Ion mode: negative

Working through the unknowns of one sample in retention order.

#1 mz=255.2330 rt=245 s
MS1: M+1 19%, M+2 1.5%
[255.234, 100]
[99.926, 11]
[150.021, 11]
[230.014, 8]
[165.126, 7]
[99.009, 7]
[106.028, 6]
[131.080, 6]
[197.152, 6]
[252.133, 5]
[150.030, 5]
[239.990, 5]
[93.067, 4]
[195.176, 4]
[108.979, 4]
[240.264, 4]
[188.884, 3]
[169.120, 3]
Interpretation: No confident formula. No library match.

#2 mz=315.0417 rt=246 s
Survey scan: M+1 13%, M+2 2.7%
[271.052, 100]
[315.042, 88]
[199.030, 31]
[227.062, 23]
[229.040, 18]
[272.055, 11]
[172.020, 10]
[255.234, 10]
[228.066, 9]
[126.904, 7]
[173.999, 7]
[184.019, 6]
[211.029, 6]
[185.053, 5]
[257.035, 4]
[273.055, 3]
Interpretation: Precursor loses CO2 to 271.052, C3H2O3 to 229.040. No confident formula. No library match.

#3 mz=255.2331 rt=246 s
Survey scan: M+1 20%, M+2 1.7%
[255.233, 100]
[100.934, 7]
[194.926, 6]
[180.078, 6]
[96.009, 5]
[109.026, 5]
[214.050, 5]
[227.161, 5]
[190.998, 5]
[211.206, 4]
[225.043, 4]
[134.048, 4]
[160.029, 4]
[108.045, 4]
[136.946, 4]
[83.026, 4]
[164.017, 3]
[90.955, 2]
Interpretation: No confident formula. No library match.

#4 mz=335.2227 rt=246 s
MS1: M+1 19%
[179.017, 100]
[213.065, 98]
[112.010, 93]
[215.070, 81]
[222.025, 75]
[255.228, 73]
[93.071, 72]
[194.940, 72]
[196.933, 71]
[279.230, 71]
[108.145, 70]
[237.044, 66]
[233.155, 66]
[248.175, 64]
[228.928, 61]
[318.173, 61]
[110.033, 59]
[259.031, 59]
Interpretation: No confident formula. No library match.

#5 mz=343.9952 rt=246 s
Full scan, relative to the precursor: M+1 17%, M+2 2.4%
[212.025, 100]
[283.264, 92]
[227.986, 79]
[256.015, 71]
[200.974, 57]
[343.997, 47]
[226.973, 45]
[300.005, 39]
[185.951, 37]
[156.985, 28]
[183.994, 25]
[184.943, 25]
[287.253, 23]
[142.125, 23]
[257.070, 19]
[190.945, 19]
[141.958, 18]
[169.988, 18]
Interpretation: Precursor loses CO2 to 300.005. No confident formula. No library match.

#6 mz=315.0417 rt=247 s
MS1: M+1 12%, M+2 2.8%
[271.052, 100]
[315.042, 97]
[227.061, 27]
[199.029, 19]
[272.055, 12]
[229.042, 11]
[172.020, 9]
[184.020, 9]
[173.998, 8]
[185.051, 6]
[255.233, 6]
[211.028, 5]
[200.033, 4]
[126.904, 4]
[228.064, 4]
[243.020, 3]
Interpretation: Precursor loses CO2 to 271.052, C3H2O3 to 229.042. Tentative formulas, best first: C10H11N4O6S- (81% of fragment height). Top candidate: [M-H]- of C10H12N4O6S. Assuming C10H11N4O6S-: fragments: 271.052 C9H11N4O4S-, 227.061 C8H11N4O2S-, 184.020 C6H6N3O2S-, 173.998 C4H4N3O3S-, 172.020 C5H6N3O2S-. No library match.

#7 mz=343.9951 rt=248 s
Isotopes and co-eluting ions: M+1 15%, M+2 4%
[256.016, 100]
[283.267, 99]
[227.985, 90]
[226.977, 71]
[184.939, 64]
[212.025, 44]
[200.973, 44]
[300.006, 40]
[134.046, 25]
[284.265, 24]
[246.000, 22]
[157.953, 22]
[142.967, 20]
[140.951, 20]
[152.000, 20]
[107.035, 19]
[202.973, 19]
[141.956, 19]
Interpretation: Precursor loses C2H8NO4P to 202.973. No confident formula. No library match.

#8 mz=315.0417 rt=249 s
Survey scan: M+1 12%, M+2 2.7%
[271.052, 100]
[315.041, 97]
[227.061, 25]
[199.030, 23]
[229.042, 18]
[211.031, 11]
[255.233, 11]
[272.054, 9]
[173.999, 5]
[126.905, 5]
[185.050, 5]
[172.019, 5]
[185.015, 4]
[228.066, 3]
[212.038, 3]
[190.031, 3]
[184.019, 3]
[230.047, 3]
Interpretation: Precursor loses CO2 to 271.052. Tentative formulas, best first: C10H11N4O6S- (79% of fragment height). Top candidate: [M-H]- of C10H12N4O6S. Assuming C10H11N4O6S-: main product ions: 271.052 C9H11N4O4S-, 227.061 C8H11N4O2S-, 211.031 C7H7N4O2S-, 199.030 C6H7N4O2S-, 185.050 C6H9N4OS-, 172.019 C5H6N3O2S-. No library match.

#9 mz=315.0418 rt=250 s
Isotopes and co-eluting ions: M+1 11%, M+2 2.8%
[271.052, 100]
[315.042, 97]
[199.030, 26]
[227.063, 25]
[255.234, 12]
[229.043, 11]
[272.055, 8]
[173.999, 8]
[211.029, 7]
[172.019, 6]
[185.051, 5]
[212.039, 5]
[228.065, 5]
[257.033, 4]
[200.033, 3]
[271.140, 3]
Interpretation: Precursor loses CO2 to 271.052. Tentative formulas, best first: C10H11N4O6S- (78% of fragment height). Top candidate: [M-H]- of C10H12N4O6S. Assuming C10H11N4O6S-: fragment formulas: 271.052 C9H11N4O4S-, 227.063 C8H11N4O2S-, 212.039 C9H10NO3S-, 199.030 C6H7N4O2S-, 173.999 C4H4N3O3S-, 172.019 C5H6N3O2S-. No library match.

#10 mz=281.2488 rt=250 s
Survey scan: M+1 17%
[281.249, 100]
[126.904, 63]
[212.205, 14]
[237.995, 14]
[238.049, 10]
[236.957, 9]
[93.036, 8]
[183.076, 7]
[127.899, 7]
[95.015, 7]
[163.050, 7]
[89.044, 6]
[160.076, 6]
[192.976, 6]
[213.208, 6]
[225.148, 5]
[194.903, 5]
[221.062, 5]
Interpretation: No confident formula. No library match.

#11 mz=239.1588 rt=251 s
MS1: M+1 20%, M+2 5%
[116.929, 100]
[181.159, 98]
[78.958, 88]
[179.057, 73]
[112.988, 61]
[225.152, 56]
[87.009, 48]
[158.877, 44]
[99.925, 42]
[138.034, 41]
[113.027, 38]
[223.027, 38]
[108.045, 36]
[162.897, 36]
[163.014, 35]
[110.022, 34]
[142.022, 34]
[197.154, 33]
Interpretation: No confident formula. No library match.

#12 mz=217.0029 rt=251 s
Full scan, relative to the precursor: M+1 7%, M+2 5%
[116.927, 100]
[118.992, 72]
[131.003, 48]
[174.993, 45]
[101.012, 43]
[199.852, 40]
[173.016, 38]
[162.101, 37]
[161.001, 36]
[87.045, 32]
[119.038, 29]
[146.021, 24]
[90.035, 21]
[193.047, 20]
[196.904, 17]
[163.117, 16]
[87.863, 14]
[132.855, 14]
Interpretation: Precursor loses C3H2O3 to 131.003. No confident formula. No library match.

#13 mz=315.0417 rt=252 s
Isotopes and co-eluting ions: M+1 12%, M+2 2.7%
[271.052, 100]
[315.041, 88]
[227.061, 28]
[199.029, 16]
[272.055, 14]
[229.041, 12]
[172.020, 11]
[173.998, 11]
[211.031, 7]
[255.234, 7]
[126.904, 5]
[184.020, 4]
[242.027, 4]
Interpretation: Precursor loses CO2 to 271.052, C3H2O3 to 229.041. Tentative formulas, best first: C10H11N4O6S- (77% of fragment height). Top candidate: [M-H]- of C10H12N4O6S. Assuming C10H11N4O6S-: peaks explained: 271.052 C9H11N4O4S-, 229.041 C7H9N4O3S-, 227.061 C8H11N4O2S-, 211.031 C7H7N4O2S-, 173.998 C4H4N3O3S-. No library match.

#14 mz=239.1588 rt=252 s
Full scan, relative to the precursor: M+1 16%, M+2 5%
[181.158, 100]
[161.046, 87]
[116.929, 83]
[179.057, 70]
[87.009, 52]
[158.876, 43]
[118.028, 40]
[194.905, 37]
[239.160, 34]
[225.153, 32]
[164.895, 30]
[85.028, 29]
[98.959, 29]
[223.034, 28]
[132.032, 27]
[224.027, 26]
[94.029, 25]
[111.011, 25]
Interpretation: No confident formula. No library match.

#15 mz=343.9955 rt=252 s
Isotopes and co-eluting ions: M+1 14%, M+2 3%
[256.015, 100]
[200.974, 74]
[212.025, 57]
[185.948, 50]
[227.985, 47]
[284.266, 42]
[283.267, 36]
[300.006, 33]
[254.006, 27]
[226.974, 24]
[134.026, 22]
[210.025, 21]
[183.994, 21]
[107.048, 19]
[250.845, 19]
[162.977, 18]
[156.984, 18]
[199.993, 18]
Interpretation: Precursor loses CO2 to 300.006. No confident formula. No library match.

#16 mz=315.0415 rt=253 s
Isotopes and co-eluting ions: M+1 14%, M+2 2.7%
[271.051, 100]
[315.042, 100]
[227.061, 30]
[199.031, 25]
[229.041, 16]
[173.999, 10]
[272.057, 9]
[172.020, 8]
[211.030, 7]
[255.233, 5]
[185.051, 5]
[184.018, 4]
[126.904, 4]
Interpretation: Precursor loses CO2 to 271.051, C3H2O3 to 229.041. Tentative formulas, best first: C10H11N4O6S- (82% of fragment height). Top candidate: [M-H]- of C10H12N4O6S. Assuming C10H11N4O6S-: assigned ions: 271.051 C9H11N4O4S-, 229.041 C7H9N4O3S-, 227.061 C8H11N4O2S-, 199.031 C6H7N4O2S-, 185.051 C6H9N4OS-, 184.018 C6H6N3O2S-, 172.020 C5H6N3O2S-. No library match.

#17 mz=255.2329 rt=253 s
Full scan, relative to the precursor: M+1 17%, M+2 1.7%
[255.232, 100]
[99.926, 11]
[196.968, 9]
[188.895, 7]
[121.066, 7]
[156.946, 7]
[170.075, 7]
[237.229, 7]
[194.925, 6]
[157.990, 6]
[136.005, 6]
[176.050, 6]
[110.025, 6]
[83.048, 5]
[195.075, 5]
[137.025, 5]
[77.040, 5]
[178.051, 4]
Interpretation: No confident formula. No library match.

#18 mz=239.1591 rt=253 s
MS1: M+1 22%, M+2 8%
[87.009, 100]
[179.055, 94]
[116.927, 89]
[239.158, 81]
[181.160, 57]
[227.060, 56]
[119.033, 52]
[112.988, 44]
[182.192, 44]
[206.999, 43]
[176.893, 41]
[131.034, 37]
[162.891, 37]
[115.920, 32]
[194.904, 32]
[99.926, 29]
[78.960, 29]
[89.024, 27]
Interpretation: No confident formula. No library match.

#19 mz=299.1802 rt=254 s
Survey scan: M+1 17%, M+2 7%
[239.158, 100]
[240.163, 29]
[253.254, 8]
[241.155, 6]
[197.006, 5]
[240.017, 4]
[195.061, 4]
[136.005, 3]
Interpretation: Precursor loses C2H4O2 to 239.158. Tentative formulas, best first: C16H28O3P- (36% of fragment height). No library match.

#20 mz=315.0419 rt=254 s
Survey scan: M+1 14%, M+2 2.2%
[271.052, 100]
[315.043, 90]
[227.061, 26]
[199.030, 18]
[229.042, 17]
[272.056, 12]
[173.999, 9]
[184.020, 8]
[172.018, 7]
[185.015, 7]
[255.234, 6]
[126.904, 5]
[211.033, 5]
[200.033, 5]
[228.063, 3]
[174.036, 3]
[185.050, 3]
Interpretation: Precursor loses CO2 to 271.052, C3H2O3 to 229.042. Tentative formulas, best first: C10H11N4O6S- (83% of fragment height). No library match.

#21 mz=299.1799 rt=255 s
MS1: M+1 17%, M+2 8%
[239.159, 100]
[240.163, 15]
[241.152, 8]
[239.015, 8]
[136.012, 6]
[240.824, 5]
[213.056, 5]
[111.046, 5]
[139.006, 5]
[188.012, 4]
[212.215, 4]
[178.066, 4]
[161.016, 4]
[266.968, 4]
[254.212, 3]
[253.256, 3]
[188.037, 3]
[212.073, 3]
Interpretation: Precursor loses C2H4O2 to 239.159. Tentative formulas, best first: C16H28O3P- (31% of fragment height). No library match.

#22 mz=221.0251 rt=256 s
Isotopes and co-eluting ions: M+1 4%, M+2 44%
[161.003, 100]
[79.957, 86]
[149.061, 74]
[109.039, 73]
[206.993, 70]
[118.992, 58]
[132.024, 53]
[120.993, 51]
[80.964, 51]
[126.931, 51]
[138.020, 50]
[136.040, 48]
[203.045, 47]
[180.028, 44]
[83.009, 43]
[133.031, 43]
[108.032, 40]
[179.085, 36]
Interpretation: Precursor loses C2H4O2 to 161.003. No confident formula. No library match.

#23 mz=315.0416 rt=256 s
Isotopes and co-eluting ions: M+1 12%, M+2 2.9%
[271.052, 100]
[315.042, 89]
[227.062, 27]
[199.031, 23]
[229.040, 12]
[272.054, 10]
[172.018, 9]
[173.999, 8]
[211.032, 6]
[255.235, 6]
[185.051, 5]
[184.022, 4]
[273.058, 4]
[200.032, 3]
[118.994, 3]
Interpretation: Precursor loses CO2 to 271.052, C3H2O3 to 229.040. Tentative formulas, best first: C10H11N4O6S- (81% of fragment height). Top candidate: [M-H]- of C10H12N4O6S. Assuming C10H11N4O6S-: assigned ions: 271.052 C9H11N4O4S-, 229.040 C7H9N4O3S-, 227.062 C8H11N4O2S-, 185.051 C6H9N4OS-, 173.999 C4H4N3O3S-, 172.018 C5H6N3O2S-. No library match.

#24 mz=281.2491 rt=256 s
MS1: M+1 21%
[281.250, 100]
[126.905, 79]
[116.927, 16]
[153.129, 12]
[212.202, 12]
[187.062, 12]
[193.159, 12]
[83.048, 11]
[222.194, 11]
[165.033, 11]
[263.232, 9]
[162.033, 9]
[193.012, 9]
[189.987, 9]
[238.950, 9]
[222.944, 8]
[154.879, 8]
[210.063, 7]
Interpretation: Tentative composition C18H33O2-. Much of the strong signal is not assigned to this ion.

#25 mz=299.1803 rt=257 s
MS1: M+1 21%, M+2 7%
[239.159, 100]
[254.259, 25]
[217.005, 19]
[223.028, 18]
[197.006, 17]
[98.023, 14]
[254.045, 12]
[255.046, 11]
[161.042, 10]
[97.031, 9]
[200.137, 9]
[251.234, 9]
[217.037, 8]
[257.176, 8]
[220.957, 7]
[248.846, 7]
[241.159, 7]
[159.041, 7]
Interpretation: Precursor loses C2H4O2 to 239.159. No confident formula. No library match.
